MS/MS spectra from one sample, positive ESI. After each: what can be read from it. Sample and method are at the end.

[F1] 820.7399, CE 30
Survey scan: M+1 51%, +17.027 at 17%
{(68.0512,306),(71.0864,743) = C5H11+,(79.1045,307),(81.0707,564) = C6H9+,(83.0862,644) = C6H11+,(95.0863,999) = C7H11+,(97.0653,316) = C6H9O+,(97.1018,432) = C7H13+,(109.1019,541) = C8H13+,(127.0341,379),(191.1797,435) = C14H23+,(365.1656,407),(521.4586,517) = C33H61O4+,(542.0182,397),(547.4681,396),(577.5204,799) = C37H69O4+}
ID: Ion formula probably C51H98NO6+. Eluted at 46.4 min.

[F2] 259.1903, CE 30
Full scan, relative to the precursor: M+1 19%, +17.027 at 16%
{(55.0552,54) = C4H7+,(55.9186,45),(57.0707,259) = C4H9+,(69.0712,52),(101.0602,576) = C5H9O2+,(111.0447,525) = C6H7O2+,(113.0606,229) = C6H9O2+,(117.0229,56),(120.9518,56),(122.9249,252),(129.0552,999) = C6H9O3+,(135.0335,112),(147.0654,526) = C6H11O4+,(157.9743,92),(158.0496,92),(171.1026,194) = C9H15O3+ (loss of C5H12O),(174.9856,216),(175.0635,113),(177.0803,147),(185.1166,64),(189.1126,74) = C9H17O4+ (loss of C5H10),(217.0323,106),(231.0252,61)}
ID: [M+H]+ of C14H26O4; best candidate, uncertain: dibutyladipate, CCCCOC(=O)CCCCC(=O)OCCCC. Confidence 0.54. Eluted at 46.4 min.
Chance of each structure for C14H26O4 [M+H]+: dibutyladipate, CCCCOC(=O)CCCCC(=O)OCCCC, p=54% | Diisobutyl adipate, CC(C)COC(=O)CCCCC(=O)OCC(C)C, p=19% | not listed, p=27%

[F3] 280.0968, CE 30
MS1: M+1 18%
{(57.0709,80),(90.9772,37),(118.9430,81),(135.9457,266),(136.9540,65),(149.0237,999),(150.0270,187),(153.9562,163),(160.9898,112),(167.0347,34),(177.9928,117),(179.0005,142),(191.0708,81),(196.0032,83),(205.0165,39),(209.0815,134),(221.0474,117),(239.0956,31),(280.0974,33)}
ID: Candidate ion formulas, none certain: C17H14NO3+ (score 0.45, explains 35%). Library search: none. Eluted at 46.5 min.

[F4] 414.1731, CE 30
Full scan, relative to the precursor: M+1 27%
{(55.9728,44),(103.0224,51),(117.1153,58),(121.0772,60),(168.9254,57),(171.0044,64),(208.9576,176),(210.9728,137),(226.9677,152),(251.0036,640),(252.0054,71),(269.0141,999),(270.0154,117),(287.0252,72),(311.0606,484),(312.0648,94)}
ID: Likely iron adduct ion: FeC16H38O6S+. Confidence 0.77. Eluted at 46.5 min.

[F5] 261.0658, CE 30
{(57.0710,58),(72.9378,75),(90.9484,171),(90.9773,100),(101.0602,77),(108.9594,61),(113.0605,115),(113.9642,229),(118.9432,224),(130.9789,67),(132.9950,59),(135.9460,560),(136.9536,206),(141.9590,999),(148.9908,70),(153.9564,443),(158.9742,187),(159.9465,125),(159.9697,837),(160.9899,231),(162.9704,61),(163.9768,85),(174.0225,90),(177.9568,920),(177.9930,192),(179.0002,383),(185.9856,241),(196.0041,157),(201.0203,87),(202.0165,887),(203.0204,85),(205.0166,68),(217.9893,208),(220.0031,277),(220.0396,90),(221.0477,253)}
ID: Likely iron adduct ion: FeC9H19NO4+. Confidence 0.83. Eluted at 46.5 min.

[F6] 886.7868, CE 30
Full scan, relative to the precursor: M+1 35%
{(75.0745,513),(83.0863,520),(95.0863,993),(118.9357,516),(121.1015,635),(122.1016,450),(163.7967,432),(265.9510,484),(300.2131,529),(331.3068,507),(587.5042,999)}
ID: Ion formula probably C56H104NO6+. Eluted at 46.5 min.

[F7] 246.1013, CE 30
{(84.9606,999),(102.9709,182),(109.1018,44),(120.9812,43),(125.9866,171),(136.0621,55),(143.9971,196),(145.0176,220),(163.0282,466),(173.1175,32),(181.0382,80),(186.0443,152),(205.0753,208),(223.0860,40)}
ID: Likely calcium adduct ion: CaC9H20NO4+. Confidence 0.85. Eluted at 46.5 min.

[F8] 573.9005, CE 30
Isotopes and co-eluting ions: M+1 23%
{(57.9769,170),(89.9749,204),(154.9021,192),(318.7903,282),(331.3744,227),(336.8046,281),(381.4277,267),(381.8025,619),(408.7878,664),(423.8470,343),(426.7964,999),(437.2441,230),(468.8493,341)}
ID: Reads as inorganic or metal-containing ion. Confidence 0.80. Eluted at 46.5 min.

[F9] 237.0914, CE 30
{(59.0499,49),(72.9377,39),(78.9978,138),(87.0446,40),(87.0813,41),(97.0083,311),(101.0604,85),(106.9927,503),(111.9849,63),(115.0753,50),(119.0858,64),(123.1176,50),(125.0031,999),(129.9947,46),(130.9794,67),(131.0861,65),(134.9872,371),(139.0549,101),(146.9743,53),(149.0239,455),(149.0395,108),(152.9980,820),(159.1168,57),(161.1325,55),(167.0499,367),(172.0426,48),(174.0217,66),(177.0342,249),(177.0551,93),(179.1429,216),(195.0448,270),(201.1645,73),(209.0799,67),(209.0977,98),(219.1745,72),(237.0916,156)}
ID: No confident formula. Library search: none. The spectrum may be mixed. Eluted at 46.5 min.

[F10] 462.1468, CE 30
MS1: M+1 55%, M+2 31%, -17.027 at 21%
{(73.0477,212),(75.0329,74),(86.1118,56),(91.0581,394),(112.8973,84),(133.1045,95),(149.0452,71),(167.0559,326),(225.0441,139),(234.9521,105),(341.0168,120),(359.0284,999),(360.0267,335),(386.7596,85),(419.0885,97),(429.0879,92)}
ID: Reads as siloxane background ion. Confidence 0.95. Eluted at 46.6 min.

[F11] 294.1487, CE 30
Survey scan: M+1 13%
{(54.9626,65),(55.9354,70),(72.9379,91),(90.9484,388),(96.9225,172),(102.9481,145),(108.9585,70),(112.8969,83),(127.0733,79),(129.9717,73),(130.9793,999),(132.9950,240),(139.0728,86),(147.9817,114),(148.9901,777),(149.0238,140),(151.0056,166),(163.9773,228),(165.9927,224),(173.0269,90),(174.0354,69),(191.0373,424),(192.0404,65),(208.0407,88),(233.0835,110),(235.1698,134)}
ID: Likely iron adduct ion: FeC12H30O4+. Confidence 0.83. Eluted at 46.6 min.

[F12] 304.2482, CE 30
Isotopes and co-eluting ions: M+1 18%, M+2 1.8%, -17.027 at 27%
{(69.0707,292) = C5H9+,(111.1174,999) = C8H15+,(112.1207,84),(199.1695,61) = C12H23O2+}
ID: [M+NH4]+ of C16H30O4, probably 2,2,4-Trimethyl-1,3-pentadienol diisobutyrate, CC(C)C(=O)OCC(C)(C)C(OC(=O)C(C)C)C(C)C. Confidence 0.87. Eluted at 46.6 min.
Chance of each structure for C16H30O4 [M+NH4]+: 2,2,4-Trimethyl-1,3-pentadienol diisobutyrate, CC(C)C(=O)OCC(C)(C)C(OC(=O)C(C)C)C(C)C, p=87% | (3-butanoyloxy-2,2,4-trimethylpentyl) butanoate, CCCC(=O)OCC(C)(C)C(OC(=O)CCC)C(C)C, p=4% | not listed, p=9%

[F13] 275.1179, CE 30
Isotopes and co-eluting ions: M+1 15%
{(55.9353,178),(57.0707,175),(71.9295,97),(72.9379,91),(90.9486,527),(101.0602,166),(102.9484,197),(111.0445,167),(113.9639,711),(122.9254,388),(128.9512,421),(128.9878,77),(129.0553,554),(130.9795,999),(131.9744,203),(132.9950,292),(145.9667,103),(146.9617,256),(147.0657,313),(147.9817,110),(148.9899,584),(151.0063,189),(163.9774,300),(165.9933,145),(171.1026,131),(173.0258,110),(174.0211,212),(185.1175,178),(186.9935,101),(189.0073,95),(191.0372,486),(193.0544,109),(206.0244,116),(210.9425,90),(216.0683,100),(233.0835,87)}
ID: Likely iron adduct ion: FeC11H25NO3+. Confidence 0.91. Eluted at 46.7 min.

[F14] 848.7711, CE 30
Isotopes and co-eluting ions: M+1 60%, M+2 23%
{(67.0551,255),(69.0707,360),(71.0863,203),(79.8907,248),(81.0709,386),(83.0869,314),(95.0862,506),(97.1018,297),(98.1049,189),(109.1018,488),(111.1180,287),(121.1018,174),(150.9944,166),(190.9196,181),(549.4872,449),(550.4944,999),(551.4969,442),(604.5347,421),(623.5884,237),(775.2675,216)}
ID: Ion formula C53H102NO6+; adduct and structure open. Eluted at 46.7 min.

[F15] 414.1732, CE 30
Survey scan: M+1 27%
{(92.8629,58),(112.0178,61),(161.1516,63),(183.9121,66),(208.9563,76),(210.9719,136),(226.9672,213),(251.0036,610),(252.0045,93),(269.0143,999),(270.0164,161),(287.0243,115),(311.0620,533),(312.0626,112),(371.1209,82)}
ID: Likely iron adduct ion: FeC16H38O6S+. Confidence 0.77. Eluted at 46.7 min.

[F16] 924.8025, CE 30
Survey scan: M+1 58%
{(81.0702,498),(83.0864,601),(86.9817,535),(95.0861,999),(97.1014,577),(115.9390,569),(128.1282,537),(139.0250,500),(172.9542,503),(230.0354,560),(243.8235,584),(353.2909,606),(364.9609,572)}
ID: Ion formula probably C59H106NO6+. Eluted at 46.7 min.

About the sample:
Organism listed for the study: Reticulitermes speratus
Mass spectrometer: Q Exactive
This injection: tissue: Soldier midgut content; isolate: SMC_MT548; organism: Reticulitermes speratus
